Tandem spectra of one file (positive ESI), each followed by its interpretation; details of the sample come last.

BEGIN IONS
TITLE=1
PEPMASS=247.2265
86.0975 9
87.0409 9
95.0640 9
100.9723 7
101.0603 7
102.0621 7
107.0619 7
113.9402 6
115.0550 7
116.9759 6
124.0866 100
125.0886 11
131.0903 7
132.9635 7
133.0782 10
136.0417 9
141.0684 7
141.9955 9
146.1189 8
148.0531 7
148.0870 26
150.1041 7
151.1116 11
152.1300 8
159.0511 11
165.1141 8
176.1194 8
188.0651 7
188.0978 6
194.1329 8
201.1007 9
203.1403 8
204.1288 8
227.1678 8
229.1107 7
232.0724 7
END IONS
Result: Unknown. Retention time: 479 s.

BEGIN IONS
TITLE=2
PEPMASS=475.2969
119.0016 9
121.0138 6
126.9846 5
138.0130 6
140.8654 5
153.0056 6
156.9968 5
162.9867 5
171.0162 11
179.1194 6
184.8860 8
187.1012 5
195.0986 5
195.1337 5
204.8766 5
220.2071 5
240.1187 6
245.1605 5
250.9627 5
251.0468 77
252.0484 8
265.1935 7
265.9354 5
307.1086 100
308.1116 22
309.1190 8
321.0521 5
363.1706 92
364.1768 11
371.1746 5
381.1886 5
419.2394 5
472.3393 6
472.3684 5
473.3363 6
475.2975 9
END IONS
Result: Ion formula probably C28H44O4P+. The call may need more than this one scan. Estimated probability 0.63. Retention time: 511 s.
Chance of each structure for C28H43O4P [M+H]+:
  bis(2,4-ditert-butylphenyl) hydrogen phosphate, CC(C)(C)c1ccc(OP(=O)(O)Oc2ccc(C(C)(C)C)cc2C(C)(C)C)c(C(C)(C)C)c1: 0.19
  bis(3,5-ditert-butyl-4-hydroxyphenyl)phosphinic acid, CC(C)(C)c1cc(P(=O)(O)c2cc(C(C)(C)C)c(O)c(C(C)(C)C)c2)cc(C(C)(C)C)c1O: 0.03
  CC(C)(C)c1cc(-c2cc(C(C)(C)C)cc(C(C)(C)C)c2OP(O)O)c(O)c(C(C)(C)C)c1: 0.03
  bis(3,5-ditert-butylphenyl) hydrogen phosphate, CC(C)(C)c1cc(OP(=O)(O)Oc2cc(C(C)(C)C)cc(C(C)(C)C)c2)cc(C(C)(C)C)c1: 0.03
  none of these: 0.72
Fragment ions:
  251.0468 C12H12O4P+
  265.1935 C13H30O3P+
  307.1086 C16H20O4P+ loss of C12H24
  363.1706 C20H28O4P+ loss of C8H16
  475.2975 C28H44O4P+ precursor

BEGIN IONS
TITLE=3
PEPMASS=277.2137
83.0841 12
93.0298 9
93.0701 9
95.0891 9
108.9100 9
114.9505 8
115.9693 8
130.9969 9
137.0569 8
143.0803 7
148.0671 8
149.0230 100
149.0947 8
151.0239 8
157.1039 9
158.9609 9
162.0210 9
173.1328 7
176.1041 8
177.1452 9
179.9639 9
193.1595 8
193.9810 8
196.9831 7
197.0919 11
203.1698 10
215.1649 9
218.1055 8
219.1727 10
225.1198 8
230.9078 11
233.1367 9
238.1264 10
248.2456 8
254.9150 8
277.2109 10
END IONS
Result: Unknown. Retention time: 489 s.

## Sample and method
Source: Rattus norvegicus
Instrument: maXis
Sample metadata: blank or medium control
Study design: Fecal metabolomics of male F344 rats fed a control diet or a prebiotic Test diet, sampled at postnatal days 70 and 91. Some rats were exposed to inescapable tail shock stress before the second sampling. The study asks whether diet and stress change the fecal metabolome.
Run details: method: C18 reverse-phase LC-MS/MS, positive polarity; material: feces
Study: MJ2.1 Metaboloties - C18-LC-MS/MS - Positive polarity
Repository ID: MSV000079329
